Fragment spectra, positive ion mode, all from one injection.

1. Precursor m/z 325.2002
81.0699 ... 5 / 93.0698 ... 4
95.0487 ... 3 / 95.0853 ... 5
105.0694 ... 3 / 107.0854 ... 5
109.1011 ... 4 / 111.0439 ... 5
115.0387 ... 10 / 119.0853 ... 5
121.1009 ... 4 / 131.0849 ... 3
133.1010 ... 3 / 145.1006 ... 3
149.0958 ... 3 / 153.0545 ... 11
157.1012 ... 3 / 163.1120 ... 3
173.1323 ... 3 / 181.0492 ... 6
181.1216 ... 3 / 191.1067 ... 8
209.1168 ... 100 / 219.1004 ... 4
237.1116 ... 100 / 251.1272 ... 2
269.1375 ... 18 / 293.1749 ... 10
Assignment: Low-mass fragments fit 153.0545 C8H9O3+, 115.0387 C5H7O3+, 111.0439 C6H7O2+, 107.0854 C8H11+. No confident formula. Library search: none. It comes off at 10.2 min.

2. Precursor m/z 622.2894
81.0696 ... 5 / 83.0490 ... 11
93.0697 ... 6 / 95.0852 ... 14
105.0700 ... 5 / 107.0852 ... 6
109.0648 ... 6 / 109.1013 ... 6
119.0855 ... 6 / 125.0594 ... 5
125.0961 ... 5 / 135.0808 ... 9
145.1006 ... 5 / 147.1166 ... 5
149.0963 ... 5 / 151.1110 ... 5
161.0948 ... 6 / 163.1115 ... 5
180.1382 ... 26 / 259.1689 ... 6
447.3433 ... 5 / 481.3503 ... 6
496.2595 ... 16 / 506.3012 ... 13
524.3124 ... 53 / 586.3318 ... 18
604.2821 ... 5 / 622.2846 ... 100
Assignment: Low-mass fragments fit 163.1115 C11H15O+, 149.0963 C10H13O+, 147.1166 C11H15+, 125.0961 C8H13O+, 125.0594 C7H9O2+, 119.0855 C9H11+, 109.1013 C8H13+, 109.0648 C7H9O+, 107.0852 C8H11+, 105.0700 C8H9+, 95.0852 C7H11+, 93.0697 C7H9+, 83.0490 C5H7O+, 81.0696 C6H9+. No confident formula. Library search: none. It comes off at 10.2 min.

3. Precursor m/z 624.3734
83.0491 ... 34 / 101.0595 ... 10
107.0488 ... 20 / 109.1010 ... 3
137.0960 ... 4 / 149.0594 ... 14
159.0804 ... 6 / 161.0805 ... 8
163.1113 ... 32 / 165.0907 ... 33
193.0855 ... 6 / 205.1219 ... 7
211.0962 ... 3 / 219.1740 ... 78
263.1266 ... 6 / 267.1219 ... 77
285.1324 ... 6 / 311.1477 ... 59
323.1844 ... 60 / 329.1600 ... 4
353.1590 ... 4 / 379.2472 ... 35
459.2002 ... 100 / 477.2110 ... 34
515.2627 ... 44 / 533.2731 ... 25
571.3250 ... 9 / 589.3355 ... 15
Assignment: Low-mass fragments fit 163.1113 C11H15O+, 107.0488 C7H7O+, 101.0595 C5H9O2+, 83.0491 C5H7O+. No confident formula. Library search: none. It comes off at 10.2 min.

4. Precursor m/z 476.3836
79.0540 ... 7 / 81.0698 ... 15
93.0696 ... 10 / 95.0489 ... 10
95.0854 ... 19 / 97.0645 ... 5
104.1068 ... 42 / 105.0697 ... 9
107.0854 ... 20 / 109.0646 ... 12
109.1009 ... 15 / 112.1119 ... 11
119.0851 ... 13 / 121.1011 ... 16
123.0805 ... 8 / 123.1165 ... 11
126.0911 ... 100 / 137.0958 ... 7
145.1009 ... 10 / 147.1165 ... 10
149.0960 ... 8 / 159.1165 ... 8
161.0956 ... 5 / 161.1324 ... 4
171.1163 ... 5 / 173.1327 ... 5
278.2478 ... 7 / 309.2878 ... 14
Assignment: Low-mass fragments fit 159.1165 C12H15+, 149.0960 C10H13O+, 147.1165 C11H15+, 137.0958 C9H13O+, 126.0911 C7H12NO+, 123.1165 C9H15+, 123.0805 C8H11O+, 121.1011 C9H13+, 119.0851 C9H11+, 112.1119 C7H14N+, 109.1009 C8H13+, 109.0646 C7H9O+, 107.0854 C8H11+, 105.0697 C8H9+, 104.1068 C5H14NO+, 95.0854 C7H11+, 95.0489 C6H7O+, 93.0696 C7H9+, 81.0698 C6H9+, 79.0540 C6H7+. Possible markers: 104.1068 (choline). No confident formula. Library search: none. It comes off at 10.2 min.

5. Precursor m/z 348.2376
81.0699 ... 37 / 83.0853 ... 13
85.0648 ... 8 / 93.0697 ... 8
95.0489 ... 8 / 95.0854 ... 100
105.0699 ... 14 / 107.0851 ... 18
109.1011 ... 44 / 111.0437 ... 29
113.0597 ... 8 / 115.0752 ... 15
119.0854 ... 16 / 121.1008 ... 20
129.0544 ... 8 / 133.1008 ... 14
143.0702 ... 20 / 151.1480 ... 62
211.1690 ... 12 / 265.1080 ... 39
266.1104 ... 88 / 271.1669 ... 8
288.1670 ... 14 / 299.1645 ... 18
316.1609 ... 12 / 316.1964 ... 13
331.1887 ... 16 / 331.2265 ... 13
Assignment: Low-mass fragments fit 151.1480 C11H19+, 143.0702 C7H11O3+, 129.0544 C6H9O3+, 121.1008 C9H13+, 119.0854 C9H11+, 115.0752 C6H11O2+, 113.0597 C6H9O2+, 111.0437 C6H7O2+, 109.1011 C8H13+, 107.0851 C8H11+, 105.0699 C8H9+, 95.0854 C7H11+, 95.0489 C6H7O+, 93.0697 C7H9+, 85.0648 C5H9O+, 83.0853 C6H11+, 81.0699 C6H9+. No confident formula. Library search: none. It comes off at 10.2 min.

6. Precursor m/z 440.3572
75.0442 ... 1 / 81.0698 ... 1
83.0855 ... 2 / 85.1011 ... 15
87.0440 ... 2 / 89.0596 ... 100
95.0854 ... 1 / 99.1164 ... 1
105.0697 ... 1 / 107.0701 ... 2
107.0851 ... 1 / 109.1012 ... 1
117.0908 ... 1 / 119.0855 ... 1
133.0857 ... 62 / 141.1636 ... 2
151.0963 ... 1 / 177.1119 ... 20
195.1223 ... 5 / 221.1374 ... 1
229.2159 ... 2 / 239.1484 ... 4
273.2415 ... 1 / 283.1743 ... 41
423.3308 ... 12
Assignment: Low-mass fragments fit 89.0596 C4H9O2+, 85.1011 C6H13+. Possible markers: 89.0596 (polyethylene glycol unit). No confident formula. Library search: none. It comes off at 10.3 min.

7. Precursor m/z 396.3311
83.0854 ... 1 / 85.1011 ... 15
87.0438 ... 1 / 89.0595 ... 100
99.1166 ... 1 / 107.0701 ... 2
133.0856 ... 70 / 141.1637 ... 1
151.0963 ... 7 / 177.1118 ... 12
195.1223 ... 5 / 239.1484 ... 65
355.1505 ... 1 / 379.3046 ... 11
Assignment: Low-mass fragments fit 151.0963 C6H15O4+, 89.0595 C4H9O2+, 85.1011 C6H13+. Possible markers: 89.0595 (polyethylene glycol unit). No confident formula. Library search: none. It comes off at 10.3 min.

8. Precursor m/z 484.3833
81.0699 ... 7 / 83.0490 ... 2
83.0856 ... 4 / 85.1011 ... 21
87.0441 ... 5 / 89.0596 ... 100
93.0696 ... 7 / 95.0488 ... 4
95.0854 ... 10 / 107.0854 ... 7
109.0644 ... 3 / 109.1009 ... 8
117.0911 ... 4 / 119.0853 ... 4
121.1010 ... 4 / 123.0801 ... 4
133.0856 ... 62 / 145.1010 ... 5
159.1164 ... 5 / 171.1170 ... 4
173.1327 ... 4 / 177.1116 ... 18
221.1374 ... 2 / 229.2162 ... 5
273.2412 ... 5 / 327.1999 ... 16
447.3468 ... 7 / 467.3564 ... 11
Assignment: Low-mass fragments fit 159.1164 C12H15+, 109.1009 C8H13+, 107.0854 C8H11+, 95.0854 C7H11+, 93.0696 C7H9+, 89.0596 C4H9O2+, 85.1011 C6H13+, 81.0699 C6H9+. Possible markers: 89.0596 (polyethylene glycol unit). No confident formula. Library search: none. It comes off at 10.3 min.

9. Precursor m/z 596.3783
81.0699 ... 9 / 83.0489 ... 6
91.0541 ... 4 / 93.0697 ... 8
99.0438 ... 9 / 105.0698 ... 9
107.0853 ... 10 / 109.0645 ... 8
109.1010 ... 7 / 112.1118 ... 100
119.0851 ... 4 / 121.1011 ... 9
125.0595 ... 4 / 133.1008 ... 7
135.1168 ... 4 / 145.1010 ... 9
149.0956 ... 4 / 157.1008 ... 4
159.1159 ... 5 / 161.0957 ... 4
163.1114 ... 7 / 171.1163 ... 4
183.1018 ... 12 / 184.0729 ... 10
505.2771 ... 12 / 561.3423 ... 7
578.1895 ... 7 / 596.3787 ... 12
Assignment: Low-mass fragments fit 163.1114 C11H15O+, 121.1011 C9H13+, 112.1118 C7H14N+, 109.1010 C8H13+, 109.0645 C7H9O+, 107.0853 C8H11+, 105.0698 C8H9+, 99.0438 C5H7O2+, 93.0697 C7H9+, 83.0489 C5H7O+, 81.0699 C6H9+. No confident formula. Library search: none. It comes off at 10.3 min.

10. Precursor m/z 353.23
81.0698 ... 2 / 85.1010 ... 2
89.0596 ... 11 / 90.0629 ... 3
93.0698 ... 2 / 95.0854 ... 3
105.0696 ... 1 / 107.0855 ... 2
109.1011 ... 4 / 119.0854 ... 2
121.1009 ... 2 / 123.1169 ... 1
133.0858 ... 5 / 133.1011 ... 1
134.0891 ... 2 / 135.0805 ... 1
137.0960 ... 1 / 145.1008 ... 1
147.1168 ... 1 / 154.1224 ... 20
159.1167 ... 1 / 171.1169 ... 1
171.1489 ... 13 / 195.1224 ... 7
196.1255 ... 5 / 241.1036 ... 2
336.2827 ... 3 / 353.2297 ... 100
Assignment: Low-mass fragments fit 171.1489 C9H19N2O+, 171.1169 C13H15+, 159.1167 C12H15+, 154.1224 C9H16NO+, 137.0960 C9H13O+, 121.1009 C9H13+, 119.0854 C9H11+, 109.1011 C8H13+, 107.0855 C8H11+, 105.0696 C8H9+, 95.0854 C7H11+, 93.0698 C7H9+, 89.0596 C4H9O2+, 85.1010 C6H13+, 81.0698 C6H9+. Possible markers: 89.0596 (polyethylene glycol unit). No confident formula. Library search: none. It comes off at 10.3 min.

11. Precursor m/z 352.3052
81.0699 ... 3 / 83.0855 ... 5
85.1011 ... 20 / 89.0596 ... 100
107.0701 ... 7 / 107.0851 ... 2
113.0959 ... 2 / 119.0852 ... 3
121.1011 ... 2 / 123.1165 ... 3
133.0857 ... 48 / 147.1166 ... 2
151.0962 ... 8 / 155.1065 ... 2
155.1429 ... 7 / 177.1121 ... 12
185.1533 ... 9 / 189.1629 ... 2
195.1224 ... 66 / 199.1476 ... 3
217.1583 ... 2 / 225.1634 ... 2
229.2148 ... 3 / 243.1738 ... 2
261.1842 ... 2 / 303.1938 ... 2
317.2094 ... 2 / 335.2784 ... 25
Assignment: Low-mass fragments fit 107.0701 C4H11O3+, 89.0596 C4H9O2+, 85.1011 C6H13+. Possible markers: 89.0596 (polyethylene glycol unit). No confident formula. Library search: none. It comes off at 10.3 min.

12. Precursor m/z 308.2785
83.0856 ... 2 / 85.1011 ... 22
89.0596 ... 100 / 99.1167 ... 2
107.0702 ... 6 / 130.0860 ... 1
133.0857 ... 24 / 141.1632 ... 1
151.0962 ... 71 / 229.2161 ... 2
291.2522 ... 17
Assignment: Low-mass fragments fit 151.0962 C6H15O4+, 107.0702 C4H11O3+, 89.0596 C4H9O2+, 85.1011 C6H13+. Possible markers: 89.0596 (polyethylene glycol unit). No confident formula. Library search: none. It comes off at 10.3 min.

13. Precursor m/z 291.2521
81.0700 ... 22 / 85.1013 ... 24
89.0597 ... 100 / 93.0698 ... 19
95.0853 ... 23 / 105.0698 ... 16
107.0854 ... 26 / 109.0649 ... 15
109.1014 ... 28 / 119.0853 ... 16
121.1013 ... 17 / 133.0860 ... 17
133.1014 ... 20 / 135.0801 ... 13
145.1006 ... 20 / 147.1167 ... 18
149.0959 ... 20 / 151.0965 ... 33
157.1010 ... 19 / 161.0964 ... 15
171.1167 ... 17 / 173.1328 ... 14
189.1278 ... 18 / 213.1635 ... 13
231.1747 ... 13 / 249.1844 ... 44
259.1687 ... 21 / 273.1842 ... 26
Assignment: Low-mass fragments fit 151.0965 C6H15O4+, 89.0597 C4H9O2+, 85.1013 C6H13+, 81.0700 C6H9+. Possible markers: 89.0597 (polyethylene glycol unit). No confident formula. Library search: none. It comes off at 10.4 min.

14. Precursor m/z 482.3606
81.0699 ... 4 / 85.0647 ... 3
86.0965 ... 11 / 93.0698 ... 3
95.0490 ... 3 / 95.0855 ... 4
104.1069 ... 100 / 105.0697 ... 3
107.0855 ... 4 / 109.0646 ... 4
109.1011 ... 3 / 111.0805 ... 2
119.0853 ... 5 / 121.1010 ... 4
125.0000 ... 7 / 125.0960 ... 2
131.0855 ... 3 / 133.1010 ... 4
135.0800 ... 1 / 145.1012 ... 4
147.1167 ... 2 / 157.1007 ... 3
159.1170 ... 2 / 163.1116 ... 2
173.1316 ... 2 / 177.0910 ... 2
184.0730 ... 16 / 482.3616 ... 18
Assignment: Low-mass fragments fit 104.1069 C5H14NO+, 86.0965 C5H12N+. Possible markers: 104.1069 (choline). No confident formula. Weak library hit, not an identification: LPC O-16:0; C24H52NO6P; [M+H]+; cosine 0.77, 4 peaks. It comes off at 10.4 min.

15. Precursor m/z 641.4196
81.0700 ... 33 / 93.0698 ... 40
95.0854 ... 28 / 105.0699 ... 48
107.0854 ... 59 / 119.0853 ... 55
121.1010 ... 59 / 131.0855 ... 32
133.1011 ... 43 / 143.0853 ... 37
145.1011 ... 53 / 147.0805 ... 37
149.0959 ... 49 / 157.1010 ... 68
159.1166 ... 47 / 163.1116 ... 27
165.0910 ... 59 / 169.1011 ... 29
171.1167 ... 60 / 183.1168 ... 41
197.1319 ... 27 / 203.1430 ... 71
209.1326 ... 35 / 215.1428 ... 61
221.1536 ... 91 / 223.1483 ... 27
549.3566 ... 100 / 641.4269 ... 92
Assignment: Low-mass fragments fit 171.1167 C13H15+, 169.1011 C13H13+, 163.1116 C11H15O+, 159.1166 C12H15+, 157.1010 C12H13+, 149.0959 C10H13O+, 143.0853 C11H11+, 131.0855 C10H11+, 121.1010 C9H13+, 119.0853 C9H11+, 107.0854 C8H11+, 105.0699 C8H9+, 95.0854 C7H11+, 93.0698 C7H9+, 81.0700 C6H9+. No confident formula. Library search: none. It comes off at 10.4 min.

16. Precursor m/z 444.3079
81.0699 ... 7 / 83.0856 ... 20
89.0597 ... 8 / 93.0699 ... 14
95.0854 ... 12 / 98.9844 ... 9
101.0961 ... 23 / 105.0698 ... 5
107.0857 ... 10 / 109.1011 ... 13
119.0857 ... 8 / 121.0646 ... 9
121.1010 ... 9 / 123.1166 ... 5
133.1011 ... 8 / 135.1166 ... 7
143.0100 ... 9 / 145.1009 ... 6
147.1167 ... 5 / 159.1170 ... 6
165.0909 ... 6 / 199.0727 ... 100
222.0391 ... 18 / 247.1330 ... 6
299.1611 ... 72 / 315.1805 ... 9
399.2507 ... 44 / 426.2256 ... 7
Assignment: Low-mass fragments fit 159.1170 C12H15+, 147.1167 C11H15+, 135.1166 C10H15+, 123.1166 C9H15+, 121.1010 C9H13+, 121.0646 C8H9O+, 119.0857 C9H11+, 109.1011 C8H13+, 107.0857 C8H11+, 105.0698 C8H9+, 101.0961 C6H13O+, 95.0854 C7H11+, 93.0699 C7H9+, 89.0597 C4H9O2+, 83.0856 C6H11+, 81.0699 C6H9+. No confident formula. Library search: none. It comes off at 10.4 min.

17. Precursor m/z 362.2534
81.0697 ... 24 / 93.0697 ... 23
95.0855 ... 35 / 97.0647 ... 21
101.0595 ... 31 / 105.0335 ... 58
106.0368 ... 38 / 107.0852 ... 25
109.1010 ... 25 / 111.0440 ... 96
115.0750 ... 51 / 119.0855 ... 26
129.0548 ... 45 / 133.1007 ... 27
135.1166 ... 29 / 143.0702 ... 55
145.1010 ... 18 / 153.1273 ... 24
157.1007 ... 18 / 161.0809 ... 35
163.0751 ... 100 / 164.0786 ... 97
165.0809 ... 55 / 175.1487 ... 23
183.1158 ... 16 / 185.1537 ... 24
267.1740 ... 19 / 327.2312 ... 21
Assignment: Low-mass fragments fit 161.0809 C7H13O4+, 157.1007 C12H13+, 153.1273 C10H17O+, 143.0702 C7H11O3+, 135.1166 C10H15+, 129.0548 C6H9O3+, 119.0855 C9H11+, 115.0750 C6H11O2+, 111.0440 C6H7O2+, 109.1010 C8H13+, 107.0852 C8H11+, 101.0595 C5H9O2+, 97.0647 C6H9O+, 95.0855 C7H11+, 93.0697 C7H9+, 81.0697 C6H9+. No confident formula. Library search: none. It comes off at 10.4 min.

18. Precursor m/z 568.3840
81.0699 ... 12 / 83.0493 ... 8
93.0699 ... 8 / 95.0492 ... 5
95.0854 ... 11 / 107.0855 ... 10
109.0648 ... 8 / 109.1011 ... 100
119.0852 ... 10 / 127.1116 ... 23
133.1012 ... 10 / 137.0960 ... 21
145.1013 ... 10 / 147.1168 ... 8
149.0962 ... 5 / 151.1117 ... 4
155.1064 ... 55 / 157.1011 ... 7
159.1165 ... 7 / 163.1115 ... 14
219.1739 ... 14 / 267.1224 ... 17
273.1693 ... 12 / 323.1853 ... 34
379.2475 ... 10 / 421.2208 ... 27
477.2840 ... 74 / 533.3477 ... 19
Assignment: Low-mass fragments fit 163.1115 C11H15O+, 159.1165 C12H15+, 157.1011 C12H13+, 155.1064 C9H15O2+, 147.1168 C11H15+, 137.0960 C9H13O+, 127.1116 C8H15O+, 119.0852 C9H11+, 109.1011 C8H13+, 109.0648 C7H9O+, 107.0855 C8H11+, 95.0854 C7H11+, 93.0699 C7H9+, 83.0493 C5H7O+, 81.0699 C6H9+. No confident formula. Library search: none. It comes off at 10.5 min.

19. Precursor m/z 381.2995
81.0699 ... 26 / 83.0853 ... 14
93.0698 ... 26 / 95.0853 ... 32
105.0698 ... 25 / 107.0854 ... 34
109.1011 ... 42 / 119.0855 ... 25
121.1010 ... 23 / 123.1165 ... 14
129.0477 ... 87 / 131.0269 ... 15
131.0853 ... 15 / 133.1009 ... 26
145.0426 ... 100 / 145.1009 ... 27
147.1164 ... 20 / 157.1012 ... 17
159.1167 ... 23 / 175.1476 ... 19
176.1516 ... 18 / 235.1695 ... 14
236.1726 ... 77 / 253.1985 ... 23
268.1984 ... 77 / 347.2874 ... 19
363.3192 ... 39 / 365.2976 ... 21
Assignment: Low-mass fragments fit 159.1167 C12H15+, 157.1012 C12H13+, 147.1164 C11H15+, 131.0853 C10H11+, 123.1165 C9H15+, 121.1010 C9H13+, 119.0855 C9H11+, 109.1011 C8H13+, 107.0854 C8H11+, 105.0698 C8H9+, 95.0853 C7H11+, 93.0698 C7H9+, 83.0853 C6H11+, 81.0699 C6H9+. No confident formula. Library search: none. It comes off at 10.5 min.
